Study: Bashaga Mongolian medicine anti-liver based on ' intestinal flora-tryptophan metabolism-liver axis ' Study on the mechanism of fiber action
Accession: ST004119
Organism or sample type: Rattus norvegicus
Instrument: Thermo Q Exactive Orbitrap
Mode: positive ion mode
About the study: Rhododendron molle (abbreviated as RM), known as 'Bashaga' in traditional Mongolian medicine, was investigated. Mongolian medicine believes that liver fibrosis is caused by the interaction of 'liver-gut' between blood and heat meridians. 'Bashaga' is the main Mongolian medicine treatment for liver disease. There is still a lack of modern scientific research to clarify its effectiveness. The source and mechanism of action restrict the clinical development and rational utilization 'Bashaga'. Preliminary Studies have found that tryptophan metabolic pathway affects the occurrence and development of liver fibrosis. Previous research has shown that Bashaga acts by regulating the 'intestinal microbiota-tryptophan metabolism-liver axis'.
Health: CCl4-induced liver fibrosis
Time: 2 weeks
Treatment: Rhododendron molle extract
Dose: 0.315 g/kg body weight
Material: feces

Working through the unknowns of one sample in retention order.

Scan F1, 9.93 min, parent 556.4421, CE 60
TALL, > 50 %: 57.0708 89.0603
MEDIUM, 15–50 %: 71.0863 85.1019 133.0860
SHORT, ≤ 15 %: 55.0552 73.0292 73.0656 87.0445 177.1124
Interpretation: Likely Octaethylene glycol monododecyl ether, CCCCCCCCCCCCOCCOCCOCCOCCOCCOCCOCCOCCO or a close isomer (C28H58O9, [M+NH4]+). Likely class: Organooxygen compounds. Confidence 0.74.
Annotated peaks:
m/z 55.0552 C4H7+
m/z 57.0708 C4H9+
m/z 71.0863 C5H11+
m/z 73.0292 C3H5O2+
m/z 73.0656 C4H9O+
m/z 85.1019 C6H13+
m/z 87.0445 C4H7O2+
m/z 89.0603 C4H9O2+
m/z 133.0860 C6H13O3+
m/z 177.1124 C8H17O4+
Chance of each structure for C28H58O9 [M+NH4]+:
Octaethylene glycol monododecyl ether, CCCCCCCCCCCCOCCOCCOCCOCCOCCOCCOCCOCCO (0.74)
none of these (0.26)

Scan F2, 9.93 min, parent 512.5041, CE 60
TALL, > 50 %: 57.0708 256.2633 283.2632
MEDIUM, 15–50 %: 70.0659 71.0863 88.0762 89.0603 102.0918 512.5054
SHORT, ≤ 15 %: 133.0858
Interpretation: The ion is C32H66NO3+. Likely class: Fatty Acyls. Confidence 0.99.
Annotated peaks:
m/z 57.0708 C4H9+
m/z 71.0863 C5H11+
m/z 512.5054 C32H66NO3+ precursor

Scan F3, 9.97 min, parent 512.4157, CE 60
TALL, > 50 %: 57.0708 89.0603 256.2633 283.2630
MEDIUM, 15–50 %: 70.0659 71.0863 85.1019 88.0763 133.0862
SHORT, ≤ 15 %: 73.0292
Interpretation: Ion formula probably C26H58NO8+. Confidence 0.76.
Annotated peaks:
m/z 57.0708 C4H9+
m/z 71.0863 C5H11+
m/z 73.0292 C3H5O2+
m/z 85.1019 C6H13+
m/z 89.0603 C4H9O2+
m/z 133.0862 C6H13O3+

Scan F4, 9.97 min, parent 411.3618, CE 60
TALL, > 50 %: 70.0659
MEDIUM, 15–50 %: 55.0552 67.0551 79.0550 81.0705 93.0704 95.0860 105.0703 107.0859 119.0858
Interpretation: By mass alone: 119.0858 C9H11+, 107.0859 C8H11+, 105.0703 C8H9+, 95.0860 C7H11+, 93.0704 C7H9+, 81.0705 C6H9+, 79.0550 C6H7+, 70.0659 C4H8N+. No formula scored well. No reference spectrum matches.

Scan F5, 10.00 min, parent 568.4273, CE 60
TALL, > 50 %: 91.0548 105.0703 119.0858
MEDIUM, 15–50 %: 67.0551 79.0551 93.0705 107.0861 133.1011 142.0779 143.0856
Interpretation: By mass alone: 119.0858 C9H11+, 107.0861 C8H11+, 105.0703 C8H9+, 93.0705 C7H9+, 91.0548 C7H7+, 79.0551 C6H7+. No formula scored well. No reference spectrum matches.

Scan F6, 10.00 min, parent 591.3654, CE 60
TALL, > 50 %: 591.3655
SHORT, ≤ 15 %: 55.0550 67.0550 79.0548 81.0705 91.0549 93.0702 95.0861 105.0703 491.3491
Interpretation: Ion formula probably C35H52NaO6+. This ion alone may not settle the call. Confidence 0.86.
Annotated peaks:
m/z 55.0550 C4H7+
m/z 67.0550 C5H7+
m/z 79.0548 C6H7+
m/z 81.0705 C6H9+
m/z 91.0549 C7H7+
m/z 93.0702 C7H9+
m/z 95.0861 C7H11+
m/z 105.0703 C8H9+
m/z 591.3655 C35H52NaO6+ precursor

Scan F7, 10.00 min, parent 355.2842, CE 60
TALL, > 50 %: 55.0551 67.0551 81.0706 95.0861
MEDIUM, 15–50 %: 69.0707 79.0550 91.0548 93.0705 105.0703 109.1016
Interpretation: C21H39O4+; most likely C21H38O4 as [M+H]+. No structure assigned. Confidence 0.96.
Annotated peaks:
m/z 55.0551 C4H7+
m/z 67.0551 C5H7+
m/z 69.0707 C5H9+
m/z 79.0550 C6H7+
m/z 81.0706 C6H9+
m/z 91.0548 C7H7+
m/z 93.0705 C7H9+
m/z 95.0861 C7H11+
m/z 105.0703 C8H9+
m/z 109.1016 C8H13+

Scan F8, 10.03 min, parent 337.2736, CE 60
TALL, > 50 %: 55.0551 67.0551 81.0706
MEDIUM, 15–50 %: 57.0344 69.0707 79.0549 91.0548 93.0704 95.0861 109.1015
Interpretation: Likely the lipid MG 18:2 (C21H38O4, [M+H-H2O]+). Confidence 0.70.
Annotated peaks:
m/z 55.0551 C4H7+
m/z 57.0344 C3H5O+
m/z 67.0551 C5H7+
m/z 69.0707 C5H9+
m/z 79.0549 C6H7+
m/z 81.0706 C6H9+
m/z 91.0548 C7H7+
m/z 93.0704 C7H9+
m/z 95.0861 C7H11+
m/z 109.1015 C8H13+

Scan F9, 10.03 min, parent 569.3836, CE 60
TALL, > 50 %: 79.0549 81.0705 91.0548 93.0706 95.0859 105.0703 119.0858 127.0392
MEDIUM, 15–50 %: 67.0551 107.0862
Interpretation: Ion formula probably C35H53O6+. Confidence 0.88.
Annotated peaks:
m/z 67.0551 C5H7+
m/z 79.0549 C6H7+
m/z 81.0705 C6H9+
m/z 91.0548 C7H7+
m/z 93.0706 C7H9+
m/z 95.0859 C7H11+
m/z 105.0703 C8H9+
m/z 107.0862 C8H11+
m/z 119.0858 C9H11+
m/z 127.0392 C6H7O3+

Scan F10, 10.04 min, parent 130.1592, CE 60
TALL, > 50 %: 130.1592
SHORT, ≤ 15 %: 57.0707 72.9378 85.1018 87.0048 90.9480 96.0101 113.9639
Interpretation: Ion formula probably C8H20N+. Confidence 0.57.
Annotated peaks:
m/z 57.0707 C4H9+
m/z 85.1018 C6H13+
m/z 130.1592 C8H20N+ precursor

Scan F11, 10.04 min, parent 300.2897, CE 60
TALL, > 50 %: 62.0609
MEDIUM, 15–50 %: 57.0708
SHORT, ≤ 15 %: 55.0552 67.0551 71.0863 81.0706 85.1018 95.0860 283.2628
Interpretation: Likely Palmitoylethanolamide, CCCCCCCCCCCCCCCC(=O)NCCO or a close isomer (C18H37NO2, [M+H]+). Confidence 0.88.
Annotated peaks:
m/z 55.0552 C4H7+
m/z 57.0708 C4H9+
m/z 62.0609 C2H8NO+
m/z 67.0551 C5H7+
m/z 71.0863 C5H11+
m/z 81.0706 C6H9+
m/z 85.1018 C6H13+
m/z 95.0860 C7H11+
Chance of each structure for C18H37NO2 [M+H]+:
Palmitoylethanolamide, CCCCCCCCCCCCCCCC(=O)NCCO (0.88)
none of these (0.12)

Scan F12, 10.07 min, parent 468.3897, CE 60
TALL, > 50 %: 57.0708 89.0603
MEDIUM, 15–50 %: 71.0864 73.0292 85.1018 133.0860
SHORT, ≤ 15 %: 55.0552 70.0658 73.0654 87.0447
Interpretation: Tentatively Hexaethylene glycol monododecyl ether, CCCCCCCCCCCCOCCOCCOCCOCCOCCOCCO or a related isomer (C24H50O7, [M+NH4]+). Confidence 0.53.
Annotated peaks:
m/z 55.0552 C4H7+
m/z 57.0708 C4H9+
m/z 71.0864 C5H11+
m/z 73.0292 C3H5O2+
m/z 73.0654 C4H9O+
m/z 85.1018 C6H13+
m/z 87.0447 C4H7O2+
Chance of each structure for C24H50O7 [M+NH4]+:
Hexaethylene glycol monododecyl ether, CCCCCCCCCCCCOCCOCCOCCOCCOCCOCCO (0.53)
none of these (0.47)

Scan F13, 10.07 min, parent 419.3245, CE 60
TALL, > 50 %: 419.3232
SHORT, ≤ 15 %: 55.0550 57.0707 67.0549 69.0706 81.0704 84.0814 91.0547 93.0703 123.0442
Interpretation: By mass alone: 123.0442 C7H7O2+, 93.0703 C7H9+, 91.0547 C7H7+, 84.0814 C5H10N+, 81.0704 C6H9+, 69.0706 C5H9+, 67.0549 C5H7+. No formula scored well. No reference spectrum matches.

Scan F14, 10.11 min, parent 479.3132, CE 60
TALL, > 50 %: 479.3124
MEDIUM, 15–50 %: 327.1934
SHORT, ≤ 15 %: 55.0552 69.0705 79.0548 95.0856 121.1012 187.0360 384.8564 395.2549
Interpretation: The ion is C29H44NaO4+. A better scan would help confirm this. Confidence 0.92.
Annotated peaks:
m/z 55.0552 C4H7+
m/z 69.0705 C5H9+
m/z 79.0548 C6H7+
m/z 95.0856 C7H11+
m/z 121.1012 C9H13+
m/z 327.1934 C19H28NaO3+
m/z 479.3124 C29H44NaO4+ precursor

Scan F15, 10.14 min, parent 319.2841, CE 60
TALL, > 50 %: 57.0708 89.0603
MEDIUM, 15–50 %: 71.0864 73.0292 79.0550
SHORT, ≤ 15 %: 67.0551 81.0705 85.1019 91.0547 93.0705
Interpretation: Likely Triethylene Glycol Monododecyl Ether, CCCCCCCCCCCCOCCOCCOCCO or a close isomer (C18H38O4, [M+H]+). Confidence 0.71.
Annotated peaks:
m/z 57.0708 C4H9+
m/z 67.0551 C5H7+
m/z 71.0864 C5H11+
m/z 73.0292 C3H5O2+
m/z 79.0550 C6H7+
m/z 81.0705 C6H9+
m/z 85.1019 C6H13+
m/z 91.0547 C7H7+
m/z 93.0705 C7H9+
Chance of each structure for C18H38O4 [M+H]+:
Triethylene Glycol Monododecyl Ether, CCCCCCCCCCCCOCCOCCOCCO (0.71)
none of these (0.29)

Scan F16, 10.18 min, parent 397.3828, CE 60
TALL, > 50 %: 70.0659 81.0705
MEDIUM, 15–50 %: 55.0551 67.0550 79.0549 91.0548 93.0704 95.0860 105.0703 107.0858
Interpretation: By mass alone: 107.0858 C8H11+, 105.0703 C8H9+, 95.0860 C7H11+, 93.0704 C7H9+, 91.0548 C7H7+, 81.0705 C6H9+, 79.0549 C6H7+, 70.0659 C4H8N+, 67.0550 C5H7+. No formula scored well. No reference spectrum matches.

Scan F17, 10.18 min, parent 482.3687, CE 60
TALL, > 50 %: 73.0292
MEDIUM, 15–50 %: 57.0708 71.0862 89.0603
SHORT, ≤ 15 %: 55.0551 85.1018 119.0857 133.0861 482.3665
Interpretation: Ion formula probably C24H52NO8+. Confidence 0.59.
Annotated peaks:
m/z 57.0708 C4H9+
m/z 71.0862 C5H11+
m/z 73.0292 C3H5O2+
m/z 85.1018 C6H13+
m/z 89.0603 C4H9O2+
m/z 133.0861 C6H13O3+
m/z 482.3665 C24H52NO8+ precursor

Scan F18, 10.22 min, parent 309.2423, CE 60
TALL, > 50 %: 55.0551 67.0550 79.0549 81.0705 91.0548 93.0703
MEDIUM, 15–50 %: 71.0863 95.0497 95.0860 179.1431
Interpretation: A weak lead: FA 18:3;O methyl ester, C19H32O3, [M+H]+. Confidence 0.62.
Annotated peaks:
m/z 55.0551 C4H7+
m/z 67.0550 C5H7+
m/z 71.0863 C5H11+
m/z 79.0549 C6H7+
m/z 81.0705 C6H9+
m/z 91.0548 C7H7+
m/z 93.0703 C7H9+
m/z 95.0497 C6H7O+
m/z 95.0860 C7H11+
m/z 179.1431 C12H19O+

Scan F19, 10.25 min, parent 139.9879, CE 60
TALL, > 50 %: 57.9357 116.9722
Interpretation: Likely inorganic or metal-containing ion. Confidence 0.80.

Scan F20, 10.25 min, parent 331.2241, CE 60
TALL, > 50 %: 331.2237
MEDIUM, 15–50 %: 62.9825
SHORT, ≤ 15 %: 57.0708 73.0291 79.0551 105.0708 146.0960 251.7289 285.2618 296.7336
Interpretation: By mass alone: 105.0708 C8H9+, 73.0291 C3H5O2+. No formula scored well. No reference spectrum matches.

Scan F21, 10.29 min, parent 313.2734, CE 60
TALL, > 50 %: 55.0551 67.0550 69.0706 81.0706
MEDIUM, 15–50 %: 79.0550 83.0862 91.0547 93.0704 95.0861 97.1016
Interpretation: A weak lead: FA 18:1;O methyl ester, C19H36O3, [M+H]+. Confidence 0.85.
Annotated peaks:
m/z 55.0551 C4H7+
m/z 67.0550 C5H7+
m/z 69.0706 C5H9+
m/z 79.0550 C6H7+
m/z 81.0706 C6H9+
m/z 83.0862 C6H11+
m/z 91.0547 C7H7+
m/z 93.0704 C7H9+
m/z 95.0861 C7H11+
m/z 97.1016 C7H13+

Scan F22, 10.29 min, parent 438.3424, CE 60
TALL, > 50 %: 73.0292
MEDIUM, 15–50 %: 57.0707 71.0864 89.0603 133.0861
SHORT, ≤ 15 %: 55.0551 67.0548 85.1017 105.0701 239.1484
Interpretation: C22H48NO7+; most likely C22H44O7 as [M+NH4]+. No structure assigned. Confidence 0.81.
Annotated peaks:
m/z 55.0551 C4H7+
m/z 57.0707 C4H9+
m/z 67.0548 C5H7+
m/z 71.0864 C5H11+
m/z 73.0292 C3H5O2+
m/z 85.1017 C6H13+
m/z 89.0603 C4H9O2+
m/z 133.0861 C6H13O3+

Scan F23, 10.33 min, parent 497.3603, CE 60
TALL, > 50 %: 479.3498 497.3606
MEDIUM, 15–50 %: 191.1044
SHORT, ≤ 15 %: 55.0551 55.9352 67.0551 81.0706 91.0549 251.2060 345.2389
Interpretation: C30H50NaO4+; most likely C30H50O4 as [M+Na]+. No structure assigned.

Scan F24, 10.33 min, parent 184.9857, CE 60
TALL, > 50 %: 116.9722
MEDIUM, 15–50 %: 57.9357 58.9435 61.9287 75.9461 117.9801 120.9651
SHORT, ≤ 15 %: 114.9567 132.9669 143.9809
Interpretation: Likely inorganic or metal-containing ion. Confidence 0.80.

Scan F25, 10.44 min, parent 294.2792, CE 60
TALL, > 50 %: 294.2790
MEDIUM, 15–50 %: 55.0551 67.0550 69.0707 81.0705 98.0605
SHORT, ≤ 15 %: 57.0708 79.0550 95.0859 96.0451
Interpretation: C19H36NO+; most likely C19H35NO as [M+H]+. No structure assigned. Confidence 0.84.
Annotated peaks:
m/z 55.0551 C4H7+
m/z 57.0708 C4H9+
m/z 67.0550 C5H7+
m/z 69.0707 C5H9+
m/z 79.0550 C6H7+
m/z 81.0705 C6H9+
m/z 95.0859 C7H11+
m/z 96.0451 C5H6NO+
m/z 98.0605 C5H8NO+
m/z 294.2790 C19H36NO+ precursor

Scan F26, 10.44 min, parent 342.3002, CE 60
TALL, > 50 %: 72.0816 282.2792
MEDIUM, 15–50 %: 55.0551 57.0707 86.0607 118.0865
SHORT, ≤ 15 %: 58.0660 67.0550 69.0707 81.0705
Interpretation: C20H40NO3+; most likely C20H39NO3 as [M+H]+. No structure assigned. Confidence 0.85.
Annotated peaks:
m/z 55.0551 C4H7+
m/z 57.0707 C4H9+
m/z 58.0660 C3H8N+
m/z 67.0550 C5H7+
m/z 69.0707 C5H9+
m/z 72.0816 C4H10N+
m/z 81.0705 C6H9+
m/z 86.0607 C4H8NO+
m/z 118.0865 C5H12NO2+

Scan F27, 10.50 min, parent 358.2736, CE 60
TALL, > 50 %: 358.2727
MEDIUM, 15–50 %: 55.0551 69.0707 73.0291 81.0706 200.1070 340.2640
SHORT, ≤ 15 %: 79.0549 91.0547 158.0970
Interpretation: Precursor loses H2O to 340.2640. By mass alone: 158.0970 C11H12N+, 91.0547 C7H7+, 81.0706 C6H9+, 79.0549 C6H7+, 73.0291 C3H5O2+, 69.0707 C5H9+. No formula scored well. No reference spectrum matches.

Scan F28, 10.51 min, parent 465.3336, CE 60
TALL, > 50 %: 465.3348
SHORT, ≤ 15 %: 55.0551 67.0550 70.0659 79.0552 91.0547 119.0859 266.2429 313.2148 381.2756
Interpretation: By mass alone: 119.0859 C9H11+, 91.0547 C7H7+, 70.0659 C4H8N+, 67.0550 C5H7+. No formula scored well. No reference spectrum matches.

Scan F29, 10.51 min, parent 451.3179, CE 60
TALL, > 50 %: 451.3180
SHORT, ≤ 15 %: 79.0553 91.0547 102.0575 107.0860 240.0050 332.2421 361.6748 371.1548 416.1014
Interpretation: The ion is C28H44NaO3+. This ion alone may not settle the call.

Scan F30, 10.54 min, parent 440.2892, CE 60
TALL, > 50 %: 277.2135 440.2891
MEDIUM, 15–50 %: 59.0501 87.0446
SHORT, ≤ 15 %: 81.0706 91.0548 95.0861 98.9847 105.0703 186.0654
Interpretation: By mass alone: 105.0703 C8H9+, 95.0861 C7H11+, 91.0548 C7H7+, 87.0446 C4H7O2+, 81.0706 C6H9+. No formula scored well. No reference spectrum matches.
